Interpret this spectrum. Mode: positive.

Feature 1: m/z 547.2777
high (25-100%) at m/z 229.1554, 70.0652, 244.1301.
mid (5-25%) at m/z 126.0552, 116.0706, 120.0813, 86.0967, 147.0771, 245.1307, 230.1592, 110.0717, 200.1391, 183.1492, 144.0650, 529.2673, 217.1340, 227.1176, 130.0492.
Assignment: Best ion formula, uncertain: C27H39N4O8+. (p = 0.61). Retention time: 391 s.
Peak assignments: 70.0652: C4H8N+; 86.0967: C5H12N+; 110.0717: C5H8N3+; 116.0706: C5H10NO2+; 120.0813: C8H10N+; 126.0552: C6H8NO2+; 130.0492: C5H8NO3+; 144.0650: C6H10NO3+; 147.0771: C5H11N2O3+; 200.1391: C9H18N3O2+; 217.1340: C13H17N2O+; 227.1176: C14H15N2O+; 229.1554: C11H21N2O3+

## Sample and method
Organism or sample type: Burkholderia
Mass spectrometer: impact
Sample: medium: LB; strain: Burkholderia cenocepacia K56-2; genotype: hmgA variant; extract: solid-phase extraction
Dataset: Burkholderia trimethoprim LB
